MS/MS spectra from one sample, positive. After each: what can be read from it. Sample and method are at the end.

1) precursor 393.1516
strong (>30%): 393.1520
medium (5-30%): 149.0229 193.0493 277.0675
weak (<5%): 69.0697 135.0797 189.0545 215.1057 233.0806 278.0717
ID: C18H26NaO8+; most likely C18H26O8 as [M+Na]+. No structure assigned. RT 606 s.
Peak formulas, by exact mass: 393.1520 precursor | 277.0675 C12H14NaO6+ | 233.0806 C13H13O4+ | 215.1057 C14H15O2+ | 193.0493 C10H9O4+ | 189.0545 C11H9O3+ | 149.0229 C8H5O3+ | 135.0797 C9H11O+ | 69.0697 C5H9+

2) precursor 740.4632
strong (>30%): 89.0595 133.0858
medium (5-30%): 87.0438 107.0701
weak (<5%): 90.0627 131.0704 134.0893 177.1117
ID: Likely HO-PEG16-OH, OCCOCCOCCOCCOCCOCCOCCOCCOCCOCCOCCOCCOCCOCCOCCOCCO (C32H66O17, [M+NH4]+). Class: Organooxygen compounds. RT 483 s.
Peak formulas, by exact mass: 177.1117 C8H17O4+ | 133.0858 C6H13O3+ | 131.0704 C6H11O3+ | 107.0701 C4H11O3+ | 89.0595 C4H9O2+ | 87.0438 C4H7O2+
Possible structures for C32H66O17 [M+NH4]+ (probability): HO-PEG16-OH, OCCOCCOCCOCCOCCOCCOCCOCCOCCOCCOCCOCCOCCOCCOCCOCCO 84% | not listed 16%

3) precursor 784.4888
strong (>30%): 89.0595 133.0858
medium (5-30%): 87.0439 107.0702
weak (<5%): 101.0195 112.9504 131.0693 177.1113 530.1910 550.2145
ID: Likely HO-PEG17-OH, OCCOCCOCCOCCOCCOCCOCCOCCOCCOCCOCCOCCOCCOCCOCCOCCOCCO (C34H70O18, [M+NH4]+). Class: Organooxygen compounds. RT 494 s.
Peak formulas, by exact mass: 133.0858 C6H13O3+ | 107.0702 C4H11O3+ | 89.0595 C4H9O2+ | 87.0439 C4H7O2+
Possible structures for C34H70O18 [M+NH4]+ (probability): HO-PEG17-OH, OCCOCCOCCOCCOCCOCCOCCOCCOCCOCCOCCOCCOCCOCCOCCOCCOCCO 85% | not listed 15%

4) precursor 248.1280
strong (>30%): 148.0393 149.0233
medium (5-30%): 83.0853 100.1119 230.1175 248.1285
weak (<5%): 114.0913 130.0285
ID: Likely 2-(cyclohexylcarbamoyl)benzoic acid, O=C(O)c1ccccc1C(=O)NC1CCCCC1 (C14H17NO3, [M+H]+). RT 542 s.
Peak formulas, by exact mass: 248.1285 precursor | 230.1175 C14H16NO2+ (H2O lost) | 149.0233 C8H5O3+ (C6H13N lost) | 148.0393 C8H6NO2+ | 114.0913 C6H12NO+ | 100.1119 C6H14N+ | 83.0853 C6H11+
Possible structures for C14H17NO3 [M+H]+ (probability): 2-(cyclohexylcarbamoyl)benzoic acid, O=C(O)c1ccccc1C(=O)NC1CCCCC1 76% | not listed 24%

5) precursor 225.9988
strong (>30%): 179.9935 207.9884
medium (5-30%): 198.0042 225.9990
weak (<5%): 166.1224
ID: Likely 2-(1,3-benzothiazol-2-ylsulfanyl)acetic acid, O=C(O)CSc1nc2ccccc2s1 (C9H7NO2S2, [M+H]+). Class: Benzothiazoles. RT 642 s.
Peak formulas, by exact mass: 225.9990 precursor | 207.9884 C9H6NOS2+ (H2O lost) | 198.0042 C8H8NOS2+ (CO lost) | 179.9935 C8H6NS2+ (CH2O2 lost)
Possible structures for C9H7NO2S2 [M+H]+ (probability): 2-(1,3-benzothiazol-2-ylsulfanyl)acetic acid, O=C(O)CSc1nc2ccccc2s1 79% | not listed 21%

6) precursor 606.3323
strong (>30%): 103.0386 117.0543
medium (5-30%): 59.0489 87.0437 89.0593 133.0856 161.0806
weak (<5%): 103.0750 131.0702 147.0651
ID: Likely COC(=O)COCCOCCOCCOCCOCCOCCOCCOCCOCCOCCOCC(=O)O (C25H48O15, [M+NH4]+). RT 494 s.
Peak formulas, by exact mass: 161.0806 C7H13O4+ | 133.0856 C6H13O3+ | 117.0543 C5H9O3+ | 103.0386 C4H7O3+ | 89.0593 C4H9O2+ | 87.0437 C4H7O2+ | 59.0489 C3H7O+
Possible structures for C25H48O15 [M+NH4]+ (probability): COC(=O)COCCOCCOCCOCCOCCOCCOCCOCCOCCOCCOCC(=O)O 71% | not listed 29%

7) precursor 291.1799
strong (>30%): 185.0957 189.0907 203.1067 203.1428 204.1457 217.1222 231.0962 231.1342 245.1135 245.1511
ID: Composition C14H27O6+; not identified further. This ion alone may not settle the call. RT 553 s.

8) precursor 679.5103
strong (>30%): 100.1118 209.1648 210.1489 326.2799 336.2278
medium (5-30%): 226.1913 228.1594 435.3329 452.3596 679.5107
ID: [M+H]+ of C36H66N6O6; a weak lead is O=C1CCCCC(=O)NCCCCCCNC(=O)CCCCC(=O)NCCCCCCNC(=O)CCCCC(=O)NCCCCCCN1 or something close to it. RT 535 s.
Peak formulas, by exact mass: 679.5107 precursor | 435.3329 C24H43N4O3+ | 336.2278 C18H30N3O3+ | 326.2799 C18H36N3O2+ | 228.1594 C12H22NO3+ | 226.1913 C12H24N3O+ | 210.1489 C12H20NO2+ | 209.1648 C12H21N2O+ | 100.1118 C6H14N+
Possible structures for C36H66N6O6 [M+H]+ (probability): O=C1CCCCC(=O)NCCCCCCNC(=O)CCCCC(=O)NCCCCCCNC(=O)CCCCC(=O)NCCCCCCN1 35% | not listed 65%

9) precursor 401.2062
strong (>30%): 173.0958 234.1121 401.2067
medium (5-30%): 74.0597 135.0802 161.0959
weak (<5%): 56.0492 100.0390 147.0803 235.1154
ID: C22H29N2O5+; most likely C22H28N2O5 as [M+H]+. No structure assigned. RT 525 s.
Peak formulas, by exact mass: 401.2067 precursor | 234.1121 C13H16NO3+ | 173.0958 C12H13O+ | 161.0959 C11H13O+ | 147.0803 C10H11O+ | 135.0802 C9H11O+ | 74.0597 C3H8NO+
Possible structures for C22H28N2O5 [M+H]+ (probability): CC(Cc1ccc(OCC2CNC(=O)O2)cc1)NCC(O)COc1ccccc1 (in silico) 20% | not listed 80%

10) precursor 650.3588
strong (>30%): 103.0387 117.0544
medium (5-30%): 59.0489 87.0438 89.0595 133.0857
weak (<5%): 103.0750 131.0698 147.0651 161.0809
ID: Likely COC(=O)COCCOCCOCCOCCOCCOCCOCCOCCOCCOCCOCCOCC(=O)O (C27H52O16, [M+NH4]+). RT 514 s.
Peak formulas, by exact mass: 161.0809 C7H13O4+ | 133.0857 C6H13O3+ | 117.0544 C5H9O3+ | 103.0387 C4H7O3+ | 89.0595 C4H9O2+ | 87.0438 C4H7O2+ | 59.0489 C3H7O+
Possible structures for C27H52O16 [M+NH4]+ (probability): COC(=O)COCCOCCOCCOCCOCCOCCOCCOCCOCCOCCOCCOCC(=O)O 71% | not listed 29%

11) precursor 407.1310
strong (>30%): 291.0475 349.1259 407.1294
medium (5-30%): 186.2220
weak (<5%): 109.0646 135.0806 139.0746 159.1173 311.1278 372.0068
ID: Best ion formula, uncertain: C18H24NaO9+. A better scan would help confirm this. RT 633 s.
Peak formulas, by exact mass: 407.1294 precursor | 349.1259 C16H22NaO7+ (C2H2O2 lost) | 291.0475 C12H12NaO7+ | 159.1173 C12H15+ | 139.0746 C8H11O2+ | 135.0806 C9H11O+ | 109.0646 C7H9O+

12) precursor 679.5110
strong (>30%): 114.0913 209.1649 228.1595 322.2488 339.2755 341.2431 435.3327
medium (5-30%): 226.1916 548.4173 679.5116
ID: Best ion formula, uncertain: C36H67N6O6+. A better scan would help confirm this. RT 508 s.
Peak formulas, by exact mass: 679.5116 precursor | 435.3327 C24H43N4O3+ | 339.2755 C18H35N4O2+ | 322.2488 C18H32N3O2+ | 228.1595 C12H22NO3+ | 226.1916 C12H24N3O+ | 209.1649 C12H21N2O+ | 114.0913 C6H12NO+

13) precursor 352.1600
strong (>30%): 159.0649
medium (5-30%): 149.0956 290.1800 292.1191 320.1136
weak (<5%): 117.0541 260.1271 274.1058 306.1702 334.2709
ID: C14H26NO9+; most likely C14H22O9 as [M+NH4]+. No structure assigned. A better scan would help confirm this. RT 573 s.
Peak formulas, by exact mass: 159.0649 C7H11O4+ | 149.0956 C10H13O+ | 117.0541 C5H9O3+
Possible structures for C14H22O9 [M+NH4]+ (probability): [2-acetyloxy-3-(2,3-diacetyloxypropoxy)propyl] acetate, CC(=O)OCC(COCC(COC(C)=O)OC(C)=O)OC(C)=O 16% | CC(=O)OCC(COC(C)=O)OC(COC(C)=O)COC(C)=O 9% | CC(=O)OCC(COC(C)=O)OCC(COC(C)=O)OC(C)=O 3% | not listed 72%

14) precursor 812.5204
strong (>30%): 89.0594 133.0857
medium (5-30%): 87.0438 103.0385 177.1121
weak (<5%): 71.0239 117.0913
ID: C36H78NO18+; most likely C36H74O18 as [M+NH4]+. No structure assigned. A better scan would help confirm this. RT 498 s.
Peak formulas, by exact mass: 177.1121 C8H17O4+ | 133.0857 C6H13O3+ | 117.0913 C6H13O2+ | 103.0385 C4H7O3+ | 89.0594 C4H9O2+ | 87.0438 C4H7O2+
Possible structures for C36H74O18 [M+NH4]+ (probability): CCC(COCCOCCOCCOCCOCCO)(COCCOCCOCCOCCOCCO)COCCOCCOCCOCCOCCO 29% | CCC(COCCOCCOCCOCCO)(COCCOCCOCCOCCO)COCCOCCOCCOCCOCCOCCOCCO (in silico) 4% | CCC(CO)(COCCOCCOCCOCCOCCOCCOCCO)COCCOCCOCCOCCOCCOCCOCCOCCO (in silico) 3% | not listed 64%

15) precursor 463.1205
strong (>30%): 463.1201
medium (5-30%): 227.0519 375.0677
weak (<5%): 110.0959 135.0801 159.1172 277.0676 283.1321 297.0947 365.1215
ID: Best ion formula, uncertain: C20H24NaO11+. RT 581 s.
Peak formulas, by exact mass: 463.1201 precursor | 375.0677 C16H16NaO9+ (C4H8O2 lost) | 365.1215 C18H21O8+ (C2H3NaO3 lost) | 297.0947 C12H18NaO7+ | 283.1321 C18H19O3+ | 277.0676 C12H14NaO6+ | 227.0519 C8H12NaO6+ | 159.1172 C12H15+ | 135.0801 C9H11O+

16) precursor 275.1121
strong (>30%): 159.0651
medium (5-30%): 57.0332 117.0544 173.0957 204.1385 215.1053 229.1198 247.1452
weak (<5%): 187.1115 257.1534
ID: Best ion formula, uncertain: C12H19O7+. RT 584 s.
Peak formulas, by exact mass: 159.0651 C7H11O4+ | 117.0544 C5H9O3+ | 57.0332 C3H5O+
Possible structures for C12H18O7 [M+H]+ (probability): 2,3-diacetyloxypropyl 4-oxopentanoate, CC(=O)CCC(=O)OCC(COC(C)=O)OC(C)=O 9% | CC(=O)CCC(=O)OC(COC(C)=O)COC(C)=O (in silico) 8% | not listed 83%

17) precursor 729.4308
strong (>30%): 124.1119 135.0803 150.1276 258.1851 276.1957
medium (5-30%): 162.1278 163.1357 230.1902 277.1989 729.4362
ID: Best ion formula, uncertain: C40H61N2O10+. RT 507 s.
Peak formulas, by exact mass: 729.4362 precursor | 276.1957 C17H26NO2+ | 258.1851 C17H24NO+ | 230.1902 C16H24N+ | 163.1357 C11H17N+• | 162.1278 C11H16N+ | 150.1276 C10H16N+ | 135.0803 C9H11O+ | 124.1119 C8H14N+

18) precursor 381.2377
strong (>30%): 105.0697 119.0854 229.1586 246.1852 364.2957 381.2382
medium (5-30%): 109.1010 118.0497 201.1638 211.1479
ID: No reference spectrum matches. Formula candidates: C20H33N2O5+ 0.56. The first would be C20H32N2O5 as [M+H]+. Under C20H33N2O5+: peaks explained: 246.1852 C16H24NO+, 229.1586 C16H21O+, 201.1638 C15H21+, 119.0854 C9H11+, 118.0497 C4H8NO3+, 109.1010 C8H13+, 105.0697 C8H9+. RT 490 s.

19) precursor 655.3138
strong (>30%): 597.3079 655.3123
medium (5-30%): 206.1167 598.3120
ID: Tentatively COC(=O)COCCOCCOCCOCCOCCOCCOCCOCCOCCOCCOCCOCC(=O)O (C27H52O16, [M+Na]+). Class: Carboxylic acids and derivatives. This ion alone may not settle the call. RT 514 s.
Peak formulas, by exact mass: 655.3123 precursor | 597.3079 C25H50NaO14+ (C2H2O2 lost)

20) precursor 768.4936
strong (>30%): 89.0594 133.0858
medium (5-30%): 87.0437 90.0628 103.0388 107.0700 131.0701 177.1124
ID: C34H74NO17+; most likely C34H70O17 as [M+NH4]+. No structure assigned. RT 479 s.
Peak formulas, by exact mass: 177.1124 C8H17O4+ | 133.0858 C6H13O3+ | 131.0701 C6H11O3+ | 107.0700 C4H11O3+ | 103.0388 C4H7O3+ | 89.0594 C4H9O2+ | 87.0437 C4H7O2+
Possible structures for C34H70O17 [M+NH4]+ (probability): CCOCCOCCOCCOCCOCCOCCOCCOCCOCCOCCOCCOCCOCCOCCOCCOCCO (in silico) 14% | not listed 86%

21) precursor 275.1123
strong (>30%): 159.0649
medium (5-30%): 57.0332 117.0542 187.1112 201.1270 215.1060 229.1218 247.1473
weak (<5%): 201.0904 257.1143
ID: Best ion formula, uncertain: C12H19O7+. RT 556 s.
Peak formulas, by exact mass: 159.0649 C7H11O4+ | 117.0542 C5H9O3+ | 57.0332 C3H5O+
Possible structures for C12H18O7 [M+H]+ (probability): 2,3-diacetyloxypropyl 4-oxopentanoate, CC(=O)CCC(=O)OCC(COC(C)=O)OC(C)=O 9% | CC(=O)CCC(=O)OC(COC(C)=O)COC(C)=O (in silico) 8% | not listed 83%

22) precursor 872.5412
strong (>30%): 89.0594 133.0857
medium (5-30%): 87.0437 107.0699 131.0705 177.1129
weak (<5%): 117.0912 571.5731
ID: Likely OCCOCCOCCOCCOCCOCCOCCOCCOCCOCCOCCOCCOCCOCCOCCOCCOCCOCCOCCO (C38H78O20, [M+NH4]+). RT 524 s.
Peak formulas, by exact mass: 133.0857 C6H13O3+ | 131.0705 C6H11O3+ | 107.0699 C4H11O3+ | 89.0594 C4H9O2+ | 87.0437 C4H7O2+
Possible structures for C38H78O20 [M+NH4]+ (probability): OCCOCCOCCOCCOCCOCCOCCOCCOCCOCCOCCOCCOCCOCCOCCOCCOCCOCCOCCO 73% | not listed 27%

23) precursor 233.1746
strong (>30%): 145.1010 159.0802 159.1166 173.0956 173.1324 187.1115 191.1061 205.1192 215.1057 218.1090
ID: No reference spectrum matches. No confident formula. RT 572 s.

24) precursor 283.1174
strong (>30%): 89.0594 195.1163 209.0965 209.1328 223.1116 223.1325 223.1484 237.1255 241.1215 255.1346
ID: Best ion formula, uncertain: C14H19O6+. A better scan would help confirm this. RT 569 s.

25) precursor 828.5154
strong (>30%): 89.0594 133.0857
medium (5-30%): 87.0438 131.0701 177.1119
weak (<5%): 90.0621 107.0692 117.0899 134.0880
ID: Tentatively OCCOCCOCCOCCOCCOCCOCCOCCOCCOCCOCCOCCOCCOCCOCCOCCOCCOCCO (C36H74O19, [M+NH4]+). RT 511 s.
Peak formulas, by exact mass: 177.1119 C8H17O4+ | 133.0857 C6H13O3+ | 131.0701 C6H11O3+ | 89.0594 C4H9O2+ | 87.0438 C4H7O2+
Possible structures for C36H74O19 [M+NH4]+ (probability): OCCOCCOCCOCCOCCOCCOCCOCCOCCOCCOCCOCCOCCOCCOCCOCCOCCOCCO 70% | not listed 30%

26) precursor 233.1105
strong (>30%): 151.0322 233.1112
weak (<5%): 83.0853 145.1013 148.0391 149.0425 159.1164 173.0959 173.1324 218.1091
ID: [M+H]+ of C13H16N2S; a weak lead is N-Cyclohexyl-1,3-benzothiazol-2-amine, c1ccc2sc(NC3CCCCC3)nc2c1 or something close to it. A better scan would help confirm this. RT 632 s.
Peak formulas, by exact mass: 233.1112 precursor | 159.1164 C12H15+ (CH2N2S lost) | 151.0322 C7H7N2S+ (C6H10 lost)
Possible structures for C13H16N2S [M+H]+ (probability): N-Cyclohexyl-1,3-benzothiazol-2-amine, c1ccc2sc(NC3CCCCC3)nc2c1 31% | 3-cyclohexyl-1H-benzimidazole-2-thione, S=c1[nH]c2ccccc2n1C1CCCCC1 3% | not listed 66%

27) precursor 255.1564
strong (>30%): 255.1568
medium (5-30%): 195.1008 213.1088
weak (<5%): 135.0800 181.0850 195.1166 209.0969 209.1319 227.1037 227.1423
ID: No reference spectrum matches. No confident formula. Precursor loses C3H6 to 213.1088. RT 579 s.

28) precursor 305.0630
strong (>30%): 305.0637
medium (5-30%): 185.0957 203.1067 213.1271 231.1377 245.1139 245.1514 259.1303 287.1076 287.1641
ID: Composition C13H14NaO7+; not identified further. This ion alone may not settle the call. RT 557 s.

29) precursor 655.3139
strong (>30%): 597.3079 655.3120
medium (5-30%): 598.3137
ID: Tentatively COC(=O)COCCOCCOCCOCCOCCOCCOCCOCCOCCOCCOCCOCC(=O)O (C27H52O16, [M+Na]+). Class: Carboxylic acids and derivatives. This ion alone may not settle the call. RT 515 s.
Peak formulas, by exact mass: 655.3120 precursor | 597.3079 C25H50NaO14+ (C2H2O2 lost)

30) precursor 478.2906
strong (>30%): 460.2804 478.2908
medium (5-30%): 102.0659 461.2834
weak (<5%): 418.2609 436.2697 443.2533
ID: C25H40N3O6+; most likely C25H39N3O6 as [M+H]+. No structure assigned. RT 511 s.
Peak formulas, by exact mass: 478.2908 precursor | 460.2804 C25H38N3O5+ (H2O lost) | 443.2533 C25H35N2O5+ (H2O + NH3 lost) | 102.0659 C3H8N3O+

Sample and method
Source given for the study: environmental samples
MS platform: Q Exactive
Preparation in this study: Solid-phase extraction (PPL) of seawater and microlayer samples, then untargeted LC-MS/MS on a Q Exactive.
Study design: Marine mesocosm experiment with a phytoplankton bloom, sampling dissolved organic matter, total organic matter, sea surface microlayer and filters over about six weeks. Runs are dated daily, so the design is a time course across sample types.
Extract: solid-phase extraction (PPL)
Material: dissolved organic matter
Setting: seaspray mesocosm
Study: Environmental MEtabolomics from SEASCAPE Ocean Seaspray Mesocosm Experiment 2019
